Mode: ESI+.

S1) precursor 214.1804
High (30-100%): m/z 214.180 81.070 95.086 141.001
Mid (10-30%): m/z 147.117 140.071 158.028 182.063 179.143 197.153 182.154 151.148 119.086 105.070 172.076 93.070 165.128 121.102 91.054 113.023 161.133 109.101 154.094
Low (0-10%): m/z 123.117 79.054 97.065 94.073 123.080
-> Small ions: 151.148 C11H19+, 123.117 C9H15+, 109.101 C8H13+, 97.065 C6H9O+, 95.086 C7H11+, 81.070 C6H9+. It comes off at 461 s.

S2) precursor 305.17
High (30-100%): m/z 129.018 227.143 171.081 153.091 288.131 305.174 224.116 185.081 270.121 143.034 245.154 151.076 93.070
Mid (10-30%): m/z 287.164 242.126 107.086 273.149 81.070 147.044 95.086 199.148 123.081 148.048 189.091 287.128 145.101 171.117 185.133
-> The ion at 153.091 would be the monomer if this is a proton-bound dimer. Small ions: 171.117 C13H15+, 145.101 C11H13+, 143.034 C6H7O4+, 129.018 C5H5O4+, 123.081 C8H11O+, 107.086 C8H11+, 95.086 C7H11+, 93.070 C7H9+, 81.070 C6H9+. It comes off at 461 s.

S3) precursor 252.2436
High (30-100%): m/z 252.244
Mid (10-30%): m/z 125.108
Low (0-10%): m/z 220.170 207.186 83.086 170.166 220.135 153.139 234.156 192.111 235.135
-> Small ions: 153.139 C9H17N2+, 125.108 C7H13N2+, 83.086 C6H11+. It comes off at 461 s.

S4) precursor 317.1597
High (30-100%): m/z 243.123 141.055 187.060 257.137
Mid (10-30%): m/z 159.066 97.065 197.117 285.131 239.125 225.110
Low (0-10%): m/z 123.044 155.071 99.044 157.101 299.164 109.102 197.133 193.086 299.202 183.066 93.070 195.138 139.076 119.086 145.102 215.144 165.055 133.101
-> Small ions: 159.066 C7H11O4+, 155.071 C8H11O3+, 141.055 C7H9O3+, 139.076 C8H11O2+, 133.101 C10H13+, 123.044 C7H7O2+, 119.086 C9H11+, 109.102 C8H13+, 99.044 C5H7O2+, 97.065 C6H9O+, 93.070 C7H9+. It comes off at 463 s.

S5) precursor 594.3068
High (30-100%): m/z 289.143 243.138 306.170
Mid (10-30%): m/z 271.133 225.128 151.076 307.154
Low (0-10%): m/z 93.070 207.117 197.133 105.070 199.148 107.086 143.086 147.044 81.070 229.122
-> Small ions: 93.070 C7H9+. It comes off at 468 s.

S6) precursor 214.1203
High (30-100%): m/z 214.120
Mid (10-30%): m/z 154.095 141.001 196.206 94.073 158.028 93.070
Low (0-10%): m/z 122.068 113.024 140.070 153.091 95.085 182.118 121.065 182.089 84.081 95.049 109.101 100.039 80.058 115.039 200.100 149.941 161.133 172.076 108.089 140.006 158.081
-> Small ions: 161.133 C12H17+, 158.081 C7H12NO3+, 121.065 C8H9O+, 115.039 C5H7O3+, 113.024 C5H5O3+, 109.101 C8H13+, 100.039 C4H6NO2+, 95.085 C7H11+, 95.049 C6H7O+, 93.070 C7H9+, 84.081 C5H10N+. It comes off at 469 s.

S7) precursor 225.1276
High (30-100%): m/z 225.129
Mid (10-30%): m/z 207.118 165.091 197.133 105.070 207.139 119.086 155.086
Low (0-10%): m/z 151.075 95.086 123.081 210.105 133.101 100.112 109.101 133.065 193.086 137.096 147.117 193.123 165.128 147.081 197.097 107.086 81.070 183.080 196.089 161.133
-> Small ions: 161.133 C12H17+, 155.086 C12H11+, 147.117 C11H15+, 133.101 C10H13+, 119.086 C9H11+, 107.086 C8H11+, 105.070 C8H9+, 100.112 C6H14N+, 81.070 C6H9+. It comes off at 470 s.

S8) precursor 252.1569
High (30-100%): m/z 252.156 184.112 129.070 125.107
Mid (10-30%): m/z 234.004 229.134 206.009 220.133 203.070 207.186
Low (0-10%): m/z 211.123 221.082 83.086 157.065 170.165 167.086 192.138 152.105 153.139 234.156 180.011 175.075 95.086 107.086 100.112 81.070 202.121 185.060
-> Small ions: 170.165 C9H20N3+, 83.086 C6H11+. It comes off at 470 s.

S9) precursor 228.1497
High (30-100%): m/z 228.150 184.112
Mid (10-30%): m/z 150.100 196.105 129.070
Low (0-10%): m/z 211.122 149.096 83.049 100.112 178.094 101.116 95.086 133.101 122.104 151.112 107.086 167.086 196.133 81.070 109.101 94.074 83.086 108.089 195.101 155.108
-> Small ions: 149.096 C10H13O+, 129.070 C10H9+, 100.112 C6H14N+, 95.086 C7H11+. It comes off at 471 s.

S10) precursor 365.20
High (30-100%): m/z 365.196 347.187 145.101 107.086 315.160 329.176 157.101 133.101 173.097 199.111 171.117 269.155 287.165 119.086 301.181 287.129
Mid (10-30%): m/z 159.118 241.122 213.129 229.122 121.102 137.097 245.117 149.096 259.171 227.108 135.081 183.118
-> Probably not a sample metabolite as such: calcium adduct ion, CaC17H31N3O3+. It comes off at 472 s.

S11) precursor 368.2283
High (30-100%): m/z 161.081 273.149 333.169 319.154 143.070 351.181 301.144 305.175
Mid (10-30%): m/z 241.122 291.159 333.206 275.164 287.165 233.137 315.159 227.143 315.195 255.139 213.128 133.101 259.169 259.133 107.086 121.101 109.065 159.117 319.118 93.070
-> Small ions: 161.081 C7H13O4+, 159.117 C12H15+, 143.070 C7H11O3+, 133.101 C10H13+, 121.101 C9H13+, 109.065 C7H9O+, 107.086 C8H11+, 93.070 C7H9+. It comes off at 473 s.

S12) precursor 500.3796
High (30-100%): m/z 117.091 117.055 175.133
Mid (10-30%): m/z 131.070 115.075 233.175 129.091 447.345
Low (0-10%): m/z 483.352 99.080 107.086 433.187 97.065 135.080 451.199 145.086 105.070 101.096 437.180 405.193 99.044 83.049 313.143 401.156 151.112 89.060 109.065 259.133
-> Small ions: 145.086 C7H13O3+, 135.080 C9H11O+, 131.070 C6H11O3+, 129.091 C7H13O2+, 117.091 C6H13O2+, 117.055 C5H9O3+, 115.075 C6H11O2+, 107.086 C8H11+, 99.080 C6H11O+, 97.065 C6H9O+. It comes off at 473 s.

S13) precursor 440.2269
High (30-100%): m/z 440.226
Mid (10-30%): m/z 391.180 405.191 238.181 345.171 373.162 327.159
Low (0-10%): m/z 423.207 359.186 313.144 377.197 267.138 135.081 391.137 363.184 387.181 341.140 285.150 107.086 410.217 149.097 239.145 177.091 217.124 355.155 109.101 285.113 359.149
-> Probably not a sample metabolite as such: calcium adduct ion, CaC17H37N4O5Na+. It comes off at 474 s.

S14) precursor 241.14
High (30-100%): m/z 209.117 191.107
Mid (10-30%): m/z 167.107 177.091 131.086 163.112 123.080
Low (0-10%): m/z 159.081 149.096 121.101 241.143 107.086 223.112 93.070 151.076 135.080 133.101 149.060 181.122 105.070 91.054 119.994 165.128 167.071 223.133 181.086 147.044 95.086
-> Unknown. It comes off at 474 s.

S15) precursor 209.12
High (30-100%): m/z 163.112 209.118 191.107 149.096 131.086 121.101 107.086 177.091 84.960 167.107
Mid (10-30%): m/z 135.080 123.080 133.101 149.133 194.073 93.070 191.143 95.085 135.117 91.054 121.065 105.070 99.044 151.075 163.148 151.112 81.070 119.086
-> Unknown. It comes off at 475 s.

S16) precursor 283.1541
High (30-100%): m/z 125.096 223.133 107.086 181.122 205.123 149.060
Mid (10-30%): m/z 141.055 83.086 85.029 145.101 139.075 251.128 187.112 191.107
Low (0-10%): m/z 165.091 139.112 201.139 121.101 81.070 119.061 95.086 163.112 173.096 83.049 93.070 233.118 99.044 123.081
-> Small ions: 163.112 C11H15O+, 145.101 C11H13+, 141.055 C7H9O3+, 139.112 C9H15O+, 125.096 C8H13O+, 123.081 C8H11O+, 121.101 C9H13+, 119.061 C7H7N2+, 107.086 C8H11+, 99.044 C5H7O2+, 95.086 C7H11+, 93.070 C7H9+, 85.029 C4H5O2+, 83.086 C6H11+, 83.049 C5H7O+, 81.070 C6H9+. It comes off at 476 s.

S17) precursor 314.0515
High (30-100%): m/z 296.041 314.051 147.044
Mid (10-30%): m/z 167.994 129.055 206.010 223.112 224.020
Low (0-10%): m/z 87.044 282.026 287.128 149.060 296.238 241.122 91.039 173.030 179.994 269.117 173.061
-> Small ions: 129.055 C6H9O3+, 87.044 C4H7O2+. It comes off at 479 s.

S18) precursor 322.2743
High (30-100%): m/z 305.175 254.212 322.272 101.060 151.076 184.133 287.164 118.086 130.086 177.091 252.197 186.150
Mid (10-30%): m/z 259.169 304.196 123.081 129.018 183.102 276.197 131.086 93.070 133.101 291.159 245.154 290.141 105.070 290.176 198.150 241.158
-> Small ions: 133.101 C10H13+, 130.086 C6H12NO2+, 123.081 C8H11O+, 118.086 C5H12NO2+, 105.070 C8H9+, 101.060 C5H9O2+, 93.070 C7H9+. It comes off at 480 s.

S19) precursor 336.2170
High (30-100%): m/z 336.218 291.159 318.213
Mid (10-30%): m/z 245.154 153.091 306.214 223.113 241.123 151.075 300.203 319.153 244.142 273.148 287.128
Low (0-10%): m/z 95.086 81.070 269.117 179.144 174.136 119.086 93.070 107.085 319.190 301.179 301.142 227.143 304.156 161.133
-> Small ions: 161.133 C12H17+, 119.086 C9H11+, 107.085 C8H11+, 95.086 C7H11+, 93.070 C7H9+, 81.070 C6H9+. It comes off at 482 s.

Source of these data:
Source given for the study: environmental samples
Acquired on: Q Exactive
Preparation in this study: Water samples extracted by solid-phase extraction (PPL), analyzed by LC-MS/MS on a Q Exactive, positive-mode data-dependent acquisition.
Extract: solid-phase extraction (PPL)
Material: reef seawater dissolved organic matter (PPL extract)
Setting: coral reef, Moorea
Study: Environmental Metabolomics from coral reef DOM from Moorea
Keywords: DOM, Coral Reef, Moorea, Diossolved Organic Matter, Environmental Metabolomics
